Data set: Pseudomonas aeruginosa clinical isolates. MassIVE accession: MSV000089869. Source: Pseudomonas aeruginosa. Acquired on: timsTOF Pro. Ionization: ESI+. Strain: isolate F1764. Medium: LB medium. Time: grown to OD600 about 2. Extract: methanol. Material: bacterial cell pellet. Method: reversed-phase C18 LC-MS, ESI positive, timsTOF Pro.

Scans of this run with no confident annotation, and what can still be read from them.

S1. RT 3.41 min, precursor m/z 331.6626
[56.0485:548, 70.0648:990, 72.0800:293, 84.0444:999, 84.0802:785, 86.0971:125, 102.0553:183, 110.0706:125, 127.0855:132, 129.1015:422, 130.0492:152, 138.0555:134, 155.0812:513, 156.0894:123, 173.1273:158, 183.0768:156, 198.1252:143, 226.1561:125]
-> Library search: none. Formula: undetermined. Small ions: 130.0492 C5H8NO3+, 110.0706 C5H8N3+, 102.0553 C4H8NO2+, 86.0971 C5H12N+, 84.0802 C5H10N+, 84.0444 C4H6NO+, 72.0800 C4H10N+, 70.0648 C4H8N+. Possible markers: 84.0802 (lysine or pipecolate immonium), 84.0444 (glutamate or glutamine fragment), 70.0648 (proline immonium).

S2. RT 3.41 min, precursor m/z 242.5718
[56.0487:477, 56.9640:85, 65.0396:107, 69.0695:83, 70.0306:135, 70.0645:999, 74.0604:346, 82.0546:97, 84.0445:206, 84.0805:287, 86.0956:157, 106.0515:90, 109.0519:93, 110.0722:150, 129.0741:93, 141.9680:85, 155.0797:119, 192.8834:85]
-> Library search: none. Formula: undetermined.

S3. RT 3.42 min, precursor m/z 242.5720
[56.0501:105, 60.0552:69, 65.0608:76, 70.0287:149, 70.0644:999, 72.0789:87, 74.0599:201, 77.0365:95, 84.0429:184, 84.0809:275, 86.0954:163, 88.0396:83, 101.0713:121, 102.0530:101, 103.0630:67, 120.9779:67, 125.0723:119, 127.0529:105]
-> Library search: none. Formula: undetermined.

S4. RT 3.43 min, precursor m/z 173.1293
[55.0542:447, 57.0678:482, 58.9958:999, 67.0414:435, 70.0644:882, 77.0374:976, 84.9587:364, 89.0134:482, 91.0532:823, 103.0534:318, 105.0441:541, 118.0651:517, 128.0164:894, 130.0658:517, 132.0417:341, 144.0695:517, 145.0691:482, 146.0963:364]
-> Best ion formula, uncertain: C8H17N2O2+. A better scan would help confirm this.

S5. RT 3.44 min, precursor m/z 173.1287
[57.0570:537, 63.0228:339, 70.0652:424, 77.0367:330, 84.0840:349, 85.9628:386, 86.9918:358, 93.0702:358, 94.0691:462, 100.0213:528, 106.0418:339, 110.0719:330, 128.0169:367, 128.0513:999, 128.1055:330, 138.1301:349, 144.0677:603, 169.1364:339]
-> Best ion formula, uncertain: C8H17N2O2+.

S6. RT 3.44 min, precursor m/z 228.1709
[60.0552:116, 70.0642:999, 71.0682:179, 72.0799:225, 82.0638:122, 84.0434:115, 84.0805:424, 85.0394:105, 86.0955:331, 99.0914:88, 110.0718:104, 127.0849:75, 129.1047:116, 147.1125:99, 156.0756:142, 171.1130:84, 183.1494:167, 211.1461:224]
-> Ion C11H22N3O2+, likely [M+H]+ of C11H21N3O2; structure open. A better scan would help confirm this.
Annotated peaks: 70.0642 = C4H8N+; 72.0799 = C4H10N+; 84.0805 = C5H10N+; 85.0394 = C3H5N2O+; 86.0955 = C5H12N+; 99.0914 = C5H11N2+; 110.0718 = C5H8N3+; 147.1125 = C6H15N2O2+; 171.1130 = C8H15N2O2+; 183.1494 = C10H19N2O+
Ranked candidates for C11H21N3O2 [M+H]+: CC(C)CC1NC(=O)C(CCCN)NC1=O (in silico): 0.08; 3-(4-aminobutyl)-6-propan-2-ylpiperazine-2,5-dione, CC(C)C1NC(=O)C(CCCCN)NC1=O (in silico): 0.04; not listed: 0.88

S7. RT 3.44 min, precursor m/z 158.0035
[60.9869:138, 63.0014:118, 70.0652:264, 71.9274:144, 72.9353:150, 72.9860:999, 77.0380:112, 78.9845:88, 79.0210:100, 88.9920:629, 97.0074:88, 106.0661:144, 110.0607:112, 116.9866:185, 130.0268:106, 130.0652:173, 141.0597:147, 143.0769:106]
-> Likely inorganic or metal-containing ion. A better scan would help confirm this.

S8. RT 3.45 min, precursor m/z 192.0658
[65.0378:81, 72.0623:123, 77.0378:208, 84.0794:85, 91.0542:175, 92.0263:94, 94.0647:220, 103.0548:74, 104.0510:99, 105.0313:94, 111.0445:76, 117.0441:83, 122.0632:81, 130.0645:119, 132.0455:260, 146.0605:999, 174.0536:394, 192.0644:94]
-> Ion C10H10NO3+, likely [M+H]+ of C10H9NO3; structure open.
Annotated peaks: 65.0378 = C5H5+; 77.0378 = C6H5+; 91.0542 = C7H7+; 94.0647 = C6H8N+; 103.0548 = C8H7+; 111.0445 = C6H7O2+; 130.0645 = C9H8N+; 146.0605 = C9H8NO+; 192.0644 = precursor
Ranked candidates for C10H9NO3 [M+H]+: (2-oxo-2,3-dihydro-1H-indol-3-yl)acetic acid, O=C(O)CC1C(O)=Nc2ccccc21: 0.09; 2-oxo-1,2,3,4-tetrahydroquinoline-4-carboxylic acid, O=C(O)C1CC(O)=Nc2ccccc21: 0.03; not listed: 0.88

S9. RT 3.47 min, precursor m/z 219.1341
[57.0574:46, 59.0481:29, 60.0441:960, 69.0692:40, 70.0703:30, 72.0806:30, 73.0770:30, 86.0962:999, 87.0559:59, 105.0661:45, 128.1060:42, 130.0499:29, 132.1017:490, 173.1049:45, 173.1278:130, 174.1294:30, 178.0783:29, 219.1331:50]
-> Ion C9H19N2O4+, likely [M+H]+ of C9H18N2O4; structure open. Likely class: Carboxylic acids and derivatives.
Annotated peaks: 60.0441 = C2H6NO+; 86.0962 = C5H12N+; 87.0559 = C3H7N2O+; 105.0661 = C3H9N2O2+; 132.1017 = C6H14NO2+; 173.1278 = C8H17N2O2+; 219.1331 = precursor
Ranked candidates for C9H18N2O4 [M+H]+: Serylleucine, CC(C)CC(NC(=O)C(N)CO)C(=O)O: 0.30; Ser-Ile, CCC(C)C(NC(=O)C(N)CO)C(=O)O: 0.13; not listed: 0.57

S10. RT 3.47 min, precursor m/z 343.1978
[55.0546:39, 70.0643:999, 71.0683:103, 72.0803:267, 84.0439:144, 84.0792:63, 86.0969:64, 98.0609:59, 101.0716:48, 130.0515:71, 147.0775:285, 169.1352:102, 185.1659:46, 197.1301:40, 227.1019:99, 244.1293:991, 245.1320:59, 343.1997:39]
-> Tentatively Val-Pro-Gln, CC(C)C(N)C(=O)N1CCCC1C(=O)NC(CCC(N)=O)C(=O)O or a related isomer (C15H26N4O5, [M+H]+). Likely class: Carboxylic acids and derivatives.
Annotated peaks: 70.0643 = C4H8N+; 72.0803 = C4H10N+; 84.0439 = C4H6NO+; 86.0969 = C5H12N+; 98.0609 = C5H8NO+; 101.0716 = C4H9N2O+; 185.1659 = C10H21N2O+; 227.1019 = C10H15N2O4+; 244.1293 = C10H18N3O4+; 343.1997 = precursor
Ranked candidates for C15H26N4O5 [M+H]+: Val-Pro-Gln, CC(C)C(N)C(=O)N1CCCC1C(=O)NC(CCC(N)=O)C(=O)O: 0.59; not listed: 0.41

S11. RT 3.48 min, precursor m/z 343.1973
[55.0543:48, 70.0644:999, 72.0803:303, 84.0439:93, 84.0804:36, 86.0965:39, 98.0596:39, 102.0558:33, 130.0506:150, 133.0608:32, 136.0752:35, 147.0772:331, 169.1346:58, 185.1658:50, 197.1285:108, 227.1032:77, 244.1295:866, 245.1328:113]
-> Tentatively Val-Pro-Gln, CC(C)C(N)C(=O)N1CCCC1C(=O)NC(CCC(N)=O)C(=O)O or a related isomer (C15H26N4O5, [M+H]+). Likely class: Carboxylic acids and derivatives.
Annotated peaks: 55.0543 = C4H7+; 70.0644 = C4H8N+; 72.0803 = C4H10N+; 84.0439 = C4H6NO+; 130.0506 = C5H8NO3+; 147.0772 = C5H11N2O3+; 169.1346 = C9H17N2O+; 185.1658 = C10H21N2O+; 197.1285 = C10H17N2O2+; 227.1032 = C10H15N2O4+; 244.1295 = C10H18N3O4+
Ranked candidates for C15H26N4O5 [M+H]+: Val-Pro-Gln, CC(C)C(N)C(=O)N1CCCC1C(=O)NC(CCC(N)=O)C(=O)O: 0.59; not listed: 0.41

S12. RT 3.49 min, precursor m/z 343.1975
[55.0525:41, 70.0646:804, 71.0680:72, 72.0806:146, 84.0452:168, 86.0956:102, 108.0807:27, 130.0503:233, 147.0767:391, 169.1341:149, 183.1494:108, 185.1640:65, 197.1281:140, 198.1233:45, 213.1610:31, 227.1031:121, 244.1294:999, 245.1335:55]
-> Tentatively Val-Pro-Gln, CC(C)C(N)C(=O)N1CCCC1C(=O)NC(CCC(N)=O)C(=O)O or a related isomer (C15H26N4O5, [M+H]+). Likely class: Carboxylic acids and derivatives.
Annotated peaks: 70.0646 = C4H8N+; 72.0806 = C4H10N+; 84.0452 = C4H6NO+; 86.0956 = C5H12N+; 130.0503 = C5H8NO3+; 147.0767 = C5H11N2O3+; 169.1341 = C9H17N2O+; 183.1494 = C10H19N2O+; 185.1640 = C10H21N2O+; 197.1281 = C10H17N2O2+; 198.1233 = C9H16N3O2+; 227.1031 = C10H15N2O4+; 244.1294 = C10H18N3O4+
Ranked candidates for C15H26N4O5 [M+H]+: Val-Pro-Gln, CC(C)C(N)C(=O)N1CCCC1C(=O)NC(CCC(N)=O)C(=O)O: 0.58; not listed: 0.42

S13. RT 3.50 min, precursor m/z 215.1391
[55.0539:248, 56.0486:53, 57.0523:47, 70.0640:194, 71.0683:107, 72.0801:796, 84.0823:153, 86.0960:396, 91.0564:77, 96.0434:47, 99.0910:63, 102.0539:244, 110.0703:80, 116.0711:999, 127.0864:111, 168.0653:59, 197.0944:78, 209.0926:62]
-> [M+H]+ of C10H18N2O3; probably Valylproline, CC(C)C(N)C(=O)N1CCCC1C(=O)O or a near isomer. Likely class: Carboxylic acids and derivatives.
Annotated peaks: 55.0539 = C4H7+; 56.0486 = C3H6N+; 72.0801 = C4H10N+; 86.0960 = C5H12N+; 99.0910 = C5H11N2+; 116.0711 = C5H10NO2+; 127.0864 = C6H11N2O+
Ranked candidates for C10H18N2O3 [M+H]+: Valylproline, CC(C)C(N)C(=O)N1CCCC1C(=O)O: 0.70; not listed: 0.30

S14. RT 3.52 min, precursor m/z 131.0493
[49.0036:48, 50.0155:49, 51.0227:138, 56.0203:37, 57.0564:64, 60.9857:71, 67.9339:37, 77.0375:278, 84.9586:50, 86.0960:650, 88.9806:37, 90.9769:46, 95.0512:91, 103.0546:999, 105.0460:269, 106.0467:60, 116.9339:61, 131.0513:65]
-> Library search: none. Formula: undetermined. Precursor loses CO to 103.0546. Small ions: 103.0546 C8H7+, 51.0227 C4H3+.

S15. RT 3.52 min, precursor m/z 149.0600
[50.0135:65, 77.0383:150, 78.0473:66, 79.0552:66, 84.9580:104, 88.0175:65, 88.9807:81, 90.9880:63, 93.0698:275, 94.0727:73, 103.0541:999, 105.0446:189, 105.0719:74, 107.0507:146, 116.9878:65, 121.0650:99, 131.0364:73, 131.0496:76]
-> Ion C9H9O2+, likely [M+H]+ of C9H8O2; structure open.
Annotated peaks: 77.0383 = C6H5+; 79.0552 = C6H7+; 93.0698 = C7H9+; 103.0541 = C8H7+; 121.0650 = C8H9O+; 131.0496 = C9H7O+
